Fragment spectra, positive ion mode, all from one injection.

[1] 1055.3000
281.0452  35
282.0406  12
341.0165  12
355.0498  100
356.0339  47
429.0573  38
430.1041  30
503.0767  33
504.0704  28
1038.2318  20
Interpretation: Likely siloxane background ion. This scan alone may not settle the call. (p = 0.93). tR 25.1 min.

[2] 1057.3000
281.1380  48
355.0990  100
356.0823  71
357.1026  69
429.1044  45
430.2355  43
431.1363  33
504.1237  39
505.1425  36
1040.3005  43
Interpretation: Likely siloxane background ion. This scan alone may not settle the call. (p = 0.88). tR 25.1 min.

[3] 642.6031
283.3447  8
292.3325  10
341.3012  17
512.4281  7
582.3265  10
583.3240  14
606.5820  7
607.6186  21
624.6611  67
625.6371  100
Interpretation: Best ion formula, uncertain: C39H80NO5+. tR 25.2 min.

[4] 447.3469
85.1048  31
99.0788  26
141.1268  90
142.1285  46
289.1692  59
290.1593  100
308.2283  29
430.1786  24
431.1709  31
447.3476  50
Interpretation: Best ion formula, uncertain: C28H47O4+. Much of the strong signal is not assigned to this ion. tR 25.3 min.

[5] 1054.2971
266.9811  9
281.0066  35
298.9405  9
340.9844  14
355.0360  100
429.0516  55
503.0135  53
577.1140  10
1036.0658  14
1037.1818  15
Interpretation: Likely siloxane background ion. This scan alone may not settle the call. (p = 0.93). tR 25.3 min.

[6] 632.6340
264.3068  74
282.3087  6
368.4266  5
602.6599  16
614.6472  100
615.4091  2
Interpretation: Best ion formula, uncertain: C42H82NO2+. This scan alone may not settle the call. Much of the strong signal is not assigned to this ion. tR 25.3 min.

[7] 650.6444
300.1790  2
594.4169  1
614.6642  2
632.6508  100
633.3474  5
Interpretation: Best ion formula, uncertain: C42H84NO3+. Much of the strong signal is not assigned to this ion. tR 25.3 min.

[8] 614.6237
247.2386  1
264.2315  100 <C17H30NO+>
265.0703  1
368.4027  8
596.3707  1
597.4536  4
Interpretation: Best ion formula, uncertain: C42H80NO+. (p = 0.72). tR 25.4 min.

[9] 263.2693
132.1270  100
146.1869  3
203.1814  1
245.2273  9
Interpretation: Best ion formula, uncertain: C14H35N2O2+. This scan alone may not settle the call. tR 25.4 min.

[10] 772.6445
473.4218  5 <C28H57O5+>
499.4512  28 <C34H59O2+>
501.4323  15 <C33H57O3+>
527.4792  5
549.5486  100
550.1933  3
754.8242  1
755.7317  4
Interpretation: Best ion formula, uncertain: C48H86NO6+. (p = 0.50). tR 25.4 min.

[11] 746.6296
473.3950  30
501.4233  14
523.5128  100 <C37H65N+•>
729.6120  1
Interpretation: The ion is C46H84NO6+. Likely class: Glycerolipids. This scan alone may not settle the call. (p = 0.93). tR 25.5 min.

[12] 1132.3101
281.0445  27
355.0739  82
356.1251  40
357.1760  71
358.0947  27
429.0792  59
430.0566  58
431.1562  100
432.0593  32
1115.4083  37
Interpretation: Likely siloxane background ion. This scan alone may not settle the call. (p = 0.93). tR 25.5 min.

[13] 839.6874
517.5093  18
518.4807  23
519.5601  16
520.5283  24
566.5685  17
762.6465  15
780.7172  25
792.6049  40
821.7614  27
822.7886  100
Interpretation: Best ion formula, uncertain: C52H91N2O6+. Another ion of the same compound would help confirm this. tR 25.7 min.

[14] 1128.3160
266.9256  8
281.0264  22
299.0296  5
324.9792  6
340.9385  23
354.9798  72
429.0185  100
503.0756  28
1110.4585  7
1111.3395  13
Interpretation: Likely siloxane background ion. This scan alone may not settle the call. (p = 0.93). tR 25.7 min.

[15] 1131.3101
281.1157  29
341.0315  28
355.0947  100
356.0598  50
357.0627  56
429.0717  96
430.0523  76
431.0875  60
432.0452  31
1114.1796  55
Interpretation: Likely siloxane background ion. This scan alone may not settle the call. (p = 0.93). tR 25.7 min.

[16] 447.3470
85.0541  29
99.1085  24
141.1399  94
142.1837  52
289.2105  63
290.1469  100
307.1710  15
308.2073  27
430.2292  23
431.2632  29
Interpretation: Best ion formula, uncertain: C28H47O4+. Much of the strong signal is not assigned to this ion. tR 25.8 min.

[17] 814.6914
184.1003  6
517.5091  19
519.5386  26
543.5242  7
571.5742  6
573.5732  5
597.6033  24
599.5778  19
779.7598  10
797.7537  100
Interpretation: The ion is C51H92NO6+. This scan alone may not settle the call. Much of the strong signal is not assigned to this ion. tR 25.8 min.

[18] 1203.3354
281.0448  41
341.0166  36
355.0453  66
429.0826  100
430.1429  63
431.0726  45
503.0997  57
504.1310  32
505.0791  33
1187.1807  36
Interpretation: Likely siloxane background ion. This scan alone may not settle the call. (p = 0.93). tR 25.8 min.

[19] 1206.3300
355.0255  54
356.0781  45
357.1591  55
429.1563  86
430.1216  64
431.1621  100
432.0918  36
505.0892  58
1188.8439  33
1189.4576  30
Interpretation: Likely siloxane background ion. This scan alone may not settle the call. (p = 0.93). tR 25.9 min.

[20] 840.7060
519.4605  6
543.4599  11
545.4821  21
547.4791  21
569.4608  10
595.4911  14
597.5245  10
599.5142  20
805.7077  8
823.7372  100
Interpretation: Best ion formula, uncertain: C53H94NO6+. tR 26.0 min.

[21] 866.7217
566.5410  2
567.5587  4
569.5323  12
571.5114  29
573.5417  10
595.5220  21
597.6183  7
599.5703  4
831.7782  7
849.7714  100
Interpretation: The ion is C55H96NO6+. This scan alone may not settle the call. Much of the strong signal is not assigned to this ion. tR 26.0 min.

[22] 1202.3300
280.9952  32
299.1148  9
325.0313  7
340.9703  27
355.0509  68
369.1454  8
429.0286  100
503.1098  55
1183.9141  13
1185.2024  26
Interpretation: Likely siloxane background ion. This scan alone may not settle the call. (p = 0.93). tR 26.0 min.

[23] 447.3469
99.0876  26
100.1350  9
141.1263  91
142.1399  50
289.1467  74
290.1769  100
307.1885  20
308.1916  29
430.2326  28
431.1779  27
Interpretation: Best ion formula, uncertain: C28H47O4+. This scan alone may not settle the call. Much of the strong signal is not assigned to this ion. tR 26.1 min.

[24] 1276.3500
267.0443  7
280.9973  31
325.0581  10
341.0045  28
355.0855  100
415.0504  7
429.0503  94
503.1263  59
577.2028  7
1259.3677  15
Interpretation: Likely siloxane background ion. This scan alone may not settle the call. (p = 0.93). tR 26.2 min.

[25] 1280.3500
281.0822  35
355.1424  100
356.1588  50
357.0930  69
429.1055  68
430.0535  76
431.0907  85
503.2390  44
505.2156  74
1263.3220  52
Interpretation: Likely siloxane background ion. This scan alone may not settle the call. (p = 0.93). tR 26.2 min.

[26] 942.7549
311.2392  19
339.2609  10
597.5101  100 <C36H69O6+>
621.5084  94 <C38H69O6+>
623.5109  77 <C37H69NO6+•>
647.5956  9 <C42H79O4+>
671.5179  11
907.7521  7
925.7351  93
942.7667  27
Interpretation: Best ion formula, uncertain: C61H100NO6+. Likely class: Glycerolipids. (p = 0.81). tR 26.3 min.

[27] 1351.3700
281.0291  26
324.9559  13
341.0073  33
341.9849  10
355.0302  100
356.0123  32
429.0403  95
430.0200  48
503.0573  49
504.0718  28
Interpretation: Likely siloxane background ion. This scan alone may not settle the call. (p = 0.93). tR 26.4 min.

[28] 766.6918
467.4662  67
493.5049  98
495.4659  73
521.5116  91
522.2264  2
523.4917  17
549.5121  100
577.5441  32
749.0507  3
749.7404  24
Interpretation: The ion is C47H92NO6+. This scan alone may not settle the call. tR 26.6 min.

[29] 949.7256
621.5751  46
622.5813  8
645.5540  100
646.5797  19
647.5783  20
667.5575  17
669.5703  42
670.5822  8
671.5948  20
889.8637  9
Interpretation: The ion is C61H98NaO6+. This scan alone may not settle the call. tR 26.6 min.

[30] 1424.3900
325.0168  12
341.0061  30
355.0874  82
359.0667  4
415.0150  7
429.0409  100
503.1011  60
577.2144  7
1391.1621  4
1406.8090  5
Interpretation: Likely siloxane background ion. This scan alone may not settle the call. (p = 0.93). tR 26.7 min.

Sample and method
Source: Homo sapiens
MS platform: LTQ Velos ETD
This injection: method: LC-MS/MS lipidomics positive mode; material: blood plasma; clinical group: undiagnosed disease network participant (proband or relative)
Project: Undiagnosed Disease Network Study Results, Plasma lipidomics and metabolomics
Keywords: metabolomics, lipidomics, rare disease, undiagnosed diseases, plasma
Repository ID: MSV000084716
